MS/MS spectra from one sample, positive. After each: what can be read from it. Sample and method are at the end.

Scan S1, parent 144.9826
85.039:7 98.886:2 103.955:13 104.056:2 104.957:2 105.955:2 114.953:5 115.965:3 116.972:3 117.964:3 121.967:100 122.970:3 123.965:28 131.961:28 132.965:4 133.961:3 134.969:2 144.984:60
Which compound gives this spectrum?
Reads as inorganic or metal-containing ion. Confidence 0.80. tR 13.9 min.

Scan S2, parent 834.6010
86.098:13 125.002:7 146.981:25 184.075:100[C5H15NO4P+] 185.076:6 369.365:4 629.547:5 630.552:5 650.580:6 651.527:9 652.541:5 652.603:8[C44H78NO2+] 775.521:5 775.576:4 813.618:6 832.581:20 832.651:4 834.599:66[C48H85NO8P+ precursor]
Identity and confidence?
Likely the lipid PC 40:6 (C48H84NO8P, [M+H]+). Confidence 0.88. tR 13.9 min.

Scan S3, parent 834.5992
86.097:6[C5H12N+] 125.001:14[C2H6O4P+] 146.982:26 184.074:100[C5H15NO4P+] 185.086:7 491.246:6 598.539:5[C36H72NO5+] 629.549:6[C41H73O4+] 650.526:5 650.585:6 651.524:8 652.531:5 652.582:9 775.522:11 818.592:6 820.622:6 832.591:22 834.601:61[C48H85NO8P+ precursor]
What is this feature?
Likely the lipid PC 40:6 (C48H84NO8P, [M+H]+). Confidence 0.86. tR 13.9 min.

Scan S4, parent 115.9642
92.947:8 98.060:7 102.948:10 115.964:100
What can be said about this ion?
Reads as inorganic or metal-containing ion. This scan alone may not settle the call. Confidence 0.77. tR 14.0 min.

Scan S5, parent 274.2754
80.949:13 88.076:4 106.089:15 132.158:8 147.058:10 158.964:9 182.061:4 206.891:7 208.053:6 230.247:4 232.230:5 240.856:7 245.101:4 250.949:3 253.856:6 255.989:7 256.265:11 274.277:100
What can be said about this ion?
Precursor loses H2O to 256.265. Fragments with one fitting formula: 88.076 C4H10NO+. Formula: undetermined. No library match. tR 14.0 min.

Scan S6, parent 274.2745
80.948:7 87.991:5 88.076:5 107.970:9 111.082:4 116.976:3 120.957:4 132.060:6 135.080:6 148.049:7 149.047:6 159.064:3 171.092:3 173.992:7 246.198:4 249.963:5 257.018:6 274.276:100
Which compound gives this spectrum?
Best ion formula, uncertain: C16H36NO2+. This scan alone may not settle the call. tR 14.1 min.

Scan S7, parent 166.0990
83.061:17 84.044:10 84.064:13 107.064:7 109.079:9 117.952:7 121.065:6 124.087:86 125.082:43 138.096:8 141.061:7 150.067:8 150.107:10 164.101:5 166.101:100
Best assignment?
Fragments with one fitting formula: 124.087 C6H10N3+, 84.044 C4H6NO+, 83.061 C4H7N2+. Formula: undetermined. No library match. tR 14.1 min.

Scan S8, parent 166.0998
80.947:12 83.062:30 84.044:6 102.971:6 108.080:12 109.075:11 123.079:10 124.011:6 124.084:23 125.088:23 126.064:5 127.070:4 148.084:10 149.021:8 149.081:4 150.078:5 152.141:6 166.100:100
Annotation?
Formula: undetermined. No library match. tR 14.1 min.

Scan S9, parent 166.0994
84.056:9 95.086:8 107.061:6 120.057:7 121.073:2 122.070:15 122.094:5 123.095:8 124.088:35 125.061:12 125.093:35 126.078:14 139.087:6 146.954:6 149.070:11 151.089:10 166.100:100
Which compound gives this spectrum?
Precursor loses C2H2O to 124.088, HNCO to 123.095, C2H6O to 120.057. Fragments with one fitting formula: 107.061 C6H7N2+, 95.086 C7H11+. Formula: undetermined. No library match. tR 14.1 min.

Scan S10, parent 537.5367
80.947:4 82.946:3 281.297:14[C18H37N2+] 282.243:3 282.280:100[C18H36NO+] 283.282:19 284.288:3 299.307:14[C18H39N2O+] 300.310:4 310.307:3 327.339:2 331.173:2 365.101:2 366.963:2 411.791:2 489.811:2 508.168:2 537.539:33[C34H69N2O2+ precursor]
What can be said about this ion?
Ion C34H69N2O2+, likely [M+H]+ of C34H68N2O2; structure open. This scan alone may not settle the call. Confidence 0.77. tR 14.2 min.
Ranked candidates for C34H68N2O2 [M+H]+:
- N-[2-(hexadecanoylamino)ethyl]hexadecanamide, CCCCCCCCCCCCCCCC(=O)NCCNC(=O)CCCCCCCCCCCCCCC (0.24)
- 2-hexyl-N-[2-(2-hexyldecanoylamino)ethyl]decanamide, CCCCCCCCC(CCCCCC)C(=O)NCCNC(=O)C(CCCCCC)CCCCCCCC (0.05)
- other (0.71)

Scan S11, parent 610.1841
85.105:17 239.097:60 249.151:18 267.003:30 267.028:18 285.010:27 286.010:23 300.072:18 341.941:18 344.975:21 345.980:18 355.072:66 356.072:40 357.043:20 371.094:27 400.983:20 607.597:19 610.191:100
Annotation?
Reads as siloxane background ion. This scan alone may not settle the call. Confidence 0.92. tR 14.2 min.

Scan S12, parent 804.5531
86.098:13 146.982:36 184.073:100[C5H15NO4P+] 185.074:7 568.508:7[C38H66NO2+] 603.520:7 621.483:11 622.519:8 624.578:9 625.513:6 625.571:6 745.591:5 748.564:6[C44H79NO6P+ loss of C2O2] 768.295:5 800.586:6 801.647:8 802.537:12 804.544:30
Identity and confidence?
Likely the lipid PC 38:7 (C46H78NO8P, [M+H]+). Confidence 0.78. tR 14.2 min.

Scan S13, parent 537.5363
217.093:2 254.252:4 265.258:1 281.300:13 282.281:100[C18H36NO+] 283.284:24 284.287:2 299.307:13[C18H39N2O+] 300.318:4 301.311:1 394.247:1 403.038:1 407.219:2 489.803:1 490.832:1 534.464:1 535.317:1 537.537:50[C34H69N2O2+ precursor]
Which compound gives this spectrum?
Ion C34H69N2O2+, likely [M+H]+ of C34H68N2O2; structure open. This scan alone may not settle the call. Confidence 0.77. tR 14.2 min.
Ranked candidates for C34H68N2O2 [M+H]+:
- N-[2-(hexadecanoylamino)ethyl]hexadecanamide, CCCCCCCCCCCCCCCC(=O)NCCNC(=O)CCCCCCCCCCCCCCC (0.24)
- 2-hexyl-N-[2-(2-hexyldecanoylamino)ethyl]decanamide, CCCCCCCCC(CCCCCC)C(=O)NCCNC(=O)C(CCCCCC)CCCCCCCC (0.05)
- other (0.71)

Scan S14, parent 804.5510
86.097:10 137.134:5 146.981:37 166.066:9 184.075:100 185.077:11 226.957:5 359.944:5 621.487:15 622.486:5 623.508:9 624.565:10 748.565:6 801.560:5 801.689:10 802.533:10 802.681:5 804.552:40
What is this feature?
Best ion formula, uncertain: C46H79NO8P+. tR 14.2 min.

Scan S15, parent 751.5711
125.000:15[C2H6O4P+] 131.084:8 146.984:23[C4H4O4P+] 184.074:100[C5H15NO4P+] 193.087:10[C11H13O3+] 270.234:9 292.298:10 361.273:14[C23H37O3+] 390.276:15[C20H41NO4P+] 428.801:8 512.329:10 559.516:15 560.529:12 568.506:50 569.519:15 692.500:18[C40H71NO6P+ loss of C3H9N] 749.030:8 751.581:72[C43H80N2O6P+ precursor]
Identity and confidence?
Tentatively the lipid SM 38:5;O2 (C43H79N2O6P, [M+H]+). This scan alone may not settle the call. Confidence 0.61. tR 14.2 min.

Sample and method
Organism or sample type: Homo sapiens
Instrument: maXis 4G
Preparation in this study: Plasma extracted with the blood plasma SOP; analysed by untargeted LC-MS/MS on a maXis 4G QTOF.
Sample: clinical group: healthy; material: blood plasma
Data set: Nobel twin study blood plasma
Accession: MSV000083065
